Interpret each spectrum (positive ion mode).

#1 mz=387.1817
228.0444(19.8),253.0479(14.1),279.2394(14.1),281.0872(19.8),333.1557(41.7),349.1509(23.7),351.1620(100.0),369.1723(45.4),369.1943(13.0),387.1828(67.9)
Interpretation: Mass differences fit H2O to 369.1723, 2 H2O to 351.1620. Eluted at 1257 s.

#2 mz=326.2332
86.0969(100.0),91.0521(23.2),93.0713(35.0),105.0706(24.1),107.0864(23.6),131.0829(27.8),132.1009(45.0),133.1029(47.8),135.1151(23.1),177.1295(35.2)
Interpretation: Tentative composition C18H32NO4+. This spectrum alone may not be enough to confirm it. Some main peaks are unassigned, so the spectrum may be mixed. Eluted at 1260 s.

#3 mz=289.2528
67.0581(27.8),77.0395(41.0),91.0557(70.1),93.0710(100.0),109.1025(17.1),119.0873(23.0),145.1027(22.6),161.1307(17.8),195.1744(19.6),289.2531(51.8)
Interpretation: Ion formula C20H33O+; adduct and structure open. Eluted at 1261 s.

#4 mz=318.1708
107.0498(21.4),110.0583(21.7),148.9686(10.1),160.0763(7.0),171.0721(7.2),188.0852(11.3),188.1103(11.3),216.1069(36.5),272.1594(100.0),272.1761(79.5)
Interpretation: Tentative composition C18H24NO4+. This scan alone may not settle the call. Some main peaks are unassigned, so the spectrum may be mixed. Eluted at 1262 s.

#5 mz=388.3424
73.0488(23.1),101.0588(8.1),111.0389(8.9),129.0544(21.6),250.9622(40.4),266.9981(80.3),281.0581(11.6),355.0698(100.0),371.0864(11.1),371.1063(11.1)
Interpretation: Likely siloxane background ion. Eluted at 1262 s.

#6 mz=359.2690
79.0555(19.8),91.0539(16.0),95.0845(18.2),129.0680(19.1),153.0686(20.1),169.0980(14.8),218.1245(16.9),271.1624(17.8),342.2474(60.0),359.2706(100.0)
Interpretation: Tentative composition C22H35N2O2+. Another ion of the same compound would help confirm this. Eluted at 1264 s.

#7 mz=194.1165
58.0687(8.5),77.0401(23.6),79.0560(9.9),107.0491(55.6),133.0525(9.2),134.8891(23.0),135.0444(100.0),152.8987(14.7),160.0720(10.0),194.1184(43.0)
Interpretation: Tentative composition C11H16NO2+. This spectrum alone may not be enough to confirm it. Eluted at 1266 s.
Peak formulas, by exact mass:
  107.0491: C7H7O+ loss of C4H9NO
  135.0444: C8H7O2+ loss of C3H9N
  194.1184: C11H16NO2+ (precursor)

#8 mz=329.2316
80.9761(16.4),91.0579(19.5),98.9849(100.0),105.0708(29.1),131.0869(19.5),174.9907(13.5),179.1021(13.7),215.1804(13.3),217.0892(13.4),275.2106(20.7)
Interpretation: Tentative composition C18H33O5+. Some main peaks are unassigned, so the spectrum may be mixed. Eluted at 1267 s.

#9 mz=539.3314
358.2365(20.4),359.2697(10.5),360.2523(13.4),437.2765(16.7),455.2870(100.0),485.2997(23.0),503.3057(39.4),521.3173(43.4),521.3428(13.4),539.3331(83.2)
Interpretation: Mass differences fit 3 H2O to 485.2997, C6H12O6 to 359.2697. Eluted at 1267 s.

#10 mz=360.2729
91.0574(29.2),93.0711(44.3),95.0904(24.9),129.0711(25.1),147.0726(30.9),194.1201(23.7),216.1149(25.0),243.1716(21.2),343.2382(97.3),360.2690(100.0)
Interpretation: Small ions: 129.0711 C10H9+, 93.0711 C7H9+. Eluted at 1269 s.

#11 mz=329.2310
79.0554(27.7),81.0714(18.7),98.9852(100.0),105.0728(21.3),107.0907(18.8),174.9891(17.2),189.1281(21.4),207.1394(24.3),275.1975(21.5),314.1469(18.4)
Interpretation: C18H33O5+; most likely C18H32O5 as [M+H]+. No structure assigned. Some main peaks are unassigned, so the spectrum may be mixed. Eluted at 1270 s.

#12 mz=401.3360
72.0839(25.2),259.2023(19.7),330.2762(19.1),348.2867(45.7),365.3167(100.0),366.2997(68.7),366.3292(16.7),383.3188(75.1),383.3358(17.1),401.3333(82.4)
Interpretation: Mass differences fit H2O + NH3 to 366.2997, 2 H2O to 365.3167. Eluted at 1270 s.

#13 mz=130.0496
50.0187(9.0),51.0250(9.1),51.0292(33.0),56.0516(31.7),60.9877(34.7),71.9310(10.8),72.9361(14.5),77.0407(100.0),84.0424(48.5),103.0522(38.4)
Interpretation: Ion formula C5H8NO3+; adduct and structure open. Some main peaks are unassigned, so the spectrum may be mixed. Eluted at 1271 s.

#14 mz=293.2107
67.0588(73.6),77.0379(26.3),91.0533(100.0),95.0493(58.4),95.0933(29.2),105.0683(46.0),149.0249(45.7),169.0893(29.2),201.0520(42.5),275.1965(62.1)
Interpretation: Tentative composition C18H29O3+. Eluted at 1272 s.

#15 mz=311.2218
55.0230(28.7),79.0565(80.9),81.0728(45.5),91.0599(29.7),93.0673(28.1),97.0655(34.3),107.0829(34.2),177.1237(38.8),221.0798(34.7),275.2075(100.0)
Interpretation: Ion formula C18H31O4+; adduct and structure open. Some main peaks are unassigned, so the spectrum may be mixed. Eluted at 1275 s.

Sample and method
Source given for the study: vinegar
MS platform: Agilent 5977B,  TripleTOF5600
Material: commercial vinegar
Title: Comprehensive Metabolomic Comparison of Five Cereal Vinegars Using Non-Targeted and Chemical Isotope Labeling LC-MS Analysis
Keywords: GC-MS, LC-MS
Accession: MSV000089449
